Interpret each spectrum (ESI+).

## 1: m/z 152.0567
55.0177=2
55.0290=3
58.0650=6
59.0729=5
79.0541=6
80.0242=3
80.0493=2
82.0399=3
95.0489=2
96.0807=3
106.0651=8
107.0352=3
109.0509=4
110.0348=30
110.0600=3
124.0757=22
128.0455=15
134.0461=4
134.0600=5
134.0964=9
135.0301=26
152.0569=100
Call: Ion formula C5H6N5O+; adduct and structure open. Observed at 4.0 min. CE 35.

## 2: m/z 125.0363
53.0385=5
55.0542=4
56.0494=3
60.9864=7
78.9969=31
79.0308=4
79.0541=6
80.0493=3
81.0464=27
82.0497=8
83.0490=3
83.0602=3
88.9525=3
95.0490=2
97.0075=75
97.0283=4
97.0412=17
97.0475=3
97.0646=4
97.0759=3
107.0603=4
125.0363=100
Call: Ion formula probably C8H6Na+. Another ion of the same compound would help confirm this. The spectrum may be mixed. Observed at 3.0 min. CE 35.

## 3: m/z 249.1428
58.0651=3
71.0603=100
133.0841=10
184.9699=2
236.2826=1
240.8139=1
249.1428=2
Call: Low-mass fragments fit 71.0603 C3H7N2+. Tentative formulas, best first: C14H21N2S+ (score 0.22, explains 64%). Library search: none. Observed at 4.8 min. CE 35.

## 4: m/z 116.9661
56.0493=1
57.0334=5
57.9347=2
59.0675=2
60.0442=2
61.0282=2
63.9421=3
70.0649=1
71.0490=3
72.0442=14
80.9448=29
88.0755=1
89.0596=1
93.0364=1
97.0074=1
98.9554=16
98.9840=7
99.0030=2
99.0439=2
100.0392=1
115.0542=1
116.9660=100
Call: Neutral losses: H2O to 98.9554, 2 H2O to 80.9448. Formula: undetermined. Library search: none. Observed at 3.1 min. CE 35.

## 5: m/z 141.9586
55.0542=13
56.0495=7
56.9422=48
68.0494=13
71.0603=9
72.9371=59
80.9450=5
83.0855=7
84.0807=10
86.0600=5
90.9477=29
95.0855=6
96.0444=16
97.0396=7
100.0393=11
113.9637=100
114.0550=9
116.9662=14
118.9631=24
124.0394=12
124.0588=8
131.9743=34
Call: Reads as iron adduct ion (FeC3H4NO2+). (p = 0.97). Observed at 4.0 min. CE 35.

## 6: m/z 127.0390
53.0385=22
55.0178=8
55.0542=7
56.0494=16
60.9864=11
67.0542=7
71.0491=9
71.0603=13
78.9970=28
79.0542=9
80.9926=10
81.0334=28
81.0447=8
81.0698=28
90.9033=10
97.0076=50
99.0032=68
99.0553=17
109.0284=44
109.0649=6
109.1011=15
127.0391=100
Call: Ion formula C6H7O3+; adduct and structure open. The spectrum may be mixed. Observed at 3.5 min. CE 35.

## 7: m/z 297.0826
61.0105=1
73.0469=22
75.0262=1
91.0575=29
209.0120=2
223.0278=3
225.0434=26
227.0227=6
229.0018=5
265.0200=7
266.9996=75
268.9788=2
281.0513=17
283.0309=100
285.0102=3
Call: Reads as siloxane background ion. (p = 0.95). Observed at 3.3 min. CE 35.

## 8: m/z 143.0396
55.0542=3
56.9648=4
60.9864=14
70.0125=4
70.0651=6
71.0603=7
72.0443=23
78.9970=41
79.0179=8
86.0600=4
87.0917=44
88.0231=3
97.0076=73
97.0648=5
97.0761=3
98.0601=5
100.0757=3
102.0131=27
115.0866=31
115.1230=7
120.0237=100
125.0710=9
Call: Low-mass fragments fit 97.0648 C6H9O+, 72.0443 C3H6NO+, 70.0651 C4H8N+. Formula: undetermined. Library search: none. The spectrum may be mixed. Observed at 4.7 min. CE 35.

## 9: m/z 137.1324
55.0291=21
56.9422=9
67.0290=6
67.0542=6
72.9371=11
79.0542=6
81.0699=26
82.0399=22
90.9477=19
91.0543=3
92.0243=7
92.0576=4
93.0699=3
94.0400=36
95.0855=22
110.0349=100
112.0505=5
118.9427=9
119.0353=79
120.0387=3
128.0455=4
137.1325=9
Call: Ion formula C10H17+; adduct and structure open. The spectrum may be mixed. Observed at 4.0 min. CE 35.

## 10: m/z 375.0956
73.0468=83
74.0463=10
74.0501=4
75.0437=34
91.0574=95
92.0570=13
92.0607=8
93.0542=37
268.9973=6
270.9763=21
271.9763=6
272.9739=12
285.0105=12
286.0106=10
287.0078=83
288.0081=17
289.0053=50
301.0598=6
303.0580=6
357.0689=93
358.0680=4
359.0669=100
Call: Low-mass fragments fit 93.0542 C3H9O3+, 75.0437 C3H7O2+. Formula: undetermined. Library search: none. Observed at 3.7 min. CE 35.

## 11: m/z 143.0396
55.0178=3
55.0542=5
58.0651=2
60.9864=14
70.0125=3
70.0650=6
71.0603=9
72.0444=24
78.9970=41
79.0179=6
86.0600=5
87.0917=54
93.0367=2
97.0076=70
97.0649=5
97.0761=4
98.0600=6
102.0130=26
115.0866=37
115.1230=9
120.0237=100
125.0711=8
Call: Low-mass fragments fit 98.0600 C5H8NO+, 72.0444 C3H6NO+, 70.0650 C4H8N+. Formula: undetermined. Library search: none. The spectrum may be mixed. Observed at 4.4 min. CE 35.

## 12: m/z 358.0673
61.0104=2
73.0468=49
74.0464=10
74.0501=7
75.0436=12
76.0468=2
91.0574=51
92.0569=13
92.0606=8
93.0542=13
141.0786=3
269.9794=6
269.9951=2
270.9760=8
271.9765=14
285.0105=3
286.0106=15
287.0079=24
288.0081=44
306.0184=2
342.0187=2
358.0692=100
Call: Low-mass fragments fit 93.0542 C3H9O3+, 75.0436 C3H7O2+. Formula: undetermined. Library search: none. Observed at 3.4 min. CE 35.

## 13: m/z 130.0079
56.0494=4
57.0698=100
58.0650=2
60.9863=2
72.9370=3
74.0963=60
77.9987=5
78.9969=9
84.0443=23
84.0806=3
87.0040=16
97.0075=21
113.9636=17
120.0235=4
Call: Formula: undetermined. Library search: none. The spectrum may be mixed. Observed at 4.8 min. CE 35.

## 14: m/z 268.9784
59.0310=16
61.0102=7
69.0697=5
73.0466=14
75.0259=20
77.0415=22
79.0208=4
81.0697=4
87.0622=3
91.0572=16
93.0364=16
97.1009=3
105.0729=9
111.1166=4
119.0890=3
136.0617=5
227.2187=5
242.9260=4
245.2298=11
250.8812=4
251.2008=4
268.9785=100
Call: Formula: undetermined. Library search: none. The spectrum may be mixed. Observed at 3.5 min. CE 35.

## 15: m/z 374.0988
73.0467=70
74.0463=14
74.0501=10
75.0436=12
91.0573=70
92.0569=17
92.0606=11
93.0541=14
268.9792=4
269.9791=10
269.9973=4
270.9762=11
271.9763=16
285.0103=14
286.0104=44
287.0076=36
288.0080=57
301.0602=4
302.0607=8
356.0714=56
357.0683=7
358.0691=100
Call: Low-mass fragments fit 93.0541 C3H9O3+, 75.0436 C3H7O2+. Formula: undetermined. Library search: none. Observed at 3.8 min. CE 35.

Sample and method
Sample origin: Homo sapiens
Acquired on: Thermo Orbitrap Fusion Lumos Tribrid
Material: pre-infusion CD19 CAR-T cells
Method: reversed-phase positive mode
Clinical group: leukemia
Run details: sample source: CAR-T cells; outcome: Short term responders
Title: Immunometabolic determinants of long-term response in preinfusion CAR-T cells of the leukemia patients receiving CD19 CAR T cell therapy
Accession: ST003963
